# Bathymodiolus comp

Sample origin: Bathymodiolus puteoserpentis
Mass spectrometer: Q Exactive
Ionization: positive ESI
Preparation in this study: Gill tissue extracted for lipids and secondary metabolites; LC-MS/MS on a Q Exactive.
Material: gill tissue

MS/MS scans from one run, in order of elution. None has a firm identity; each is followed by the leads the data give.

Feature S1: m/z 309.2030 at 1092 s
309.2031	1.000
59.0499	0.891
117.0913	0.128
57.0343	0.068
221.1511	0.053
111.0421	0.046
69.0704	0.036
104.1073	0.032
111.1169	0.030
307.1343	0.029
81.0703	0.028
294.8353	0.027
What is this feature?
[M+Na]+ of C16H30O4; best candidate, uncertain: 2,2,4-Trimethyl-1,3-pentadienol diisobutyrate, CC(C)C(=O)OCC(C)(C)C(OC(=O)C(C)C)C(C)C. (p = 0.51).
Chance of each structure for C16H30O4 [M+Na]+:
- 2,2,4-Trimethyl-1,3-pentadienol diisobutyrate, CC(C)C(=O)OCC(C)(C)C(OC(=O)C(C)C)C(C)C (0.51)
- something else (0.49)

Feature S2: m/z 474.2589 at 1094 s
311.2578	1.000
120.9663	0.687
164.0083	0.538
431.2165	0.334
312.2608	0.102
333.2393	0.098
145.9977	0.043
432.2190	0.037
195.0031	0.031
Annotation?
The ion is C21H42NNaO7P+.

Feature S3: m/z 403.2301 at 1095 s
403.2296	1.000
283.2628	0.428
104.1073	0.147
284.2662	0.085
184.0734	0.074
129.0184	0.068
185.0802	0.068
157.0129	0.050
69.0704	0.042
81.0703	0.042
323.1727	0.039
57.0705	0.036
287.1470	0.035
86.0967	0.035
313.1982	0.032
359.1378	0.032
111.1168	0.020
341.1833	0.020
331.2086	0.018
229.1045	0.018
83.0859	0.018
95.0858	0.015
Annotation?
Low-mass fragments fit 129.0184 C5H5O4+, 104.1073 C5H14NO+, 69.0704 C5H9+. Possible markers: 104.1073 (choline).
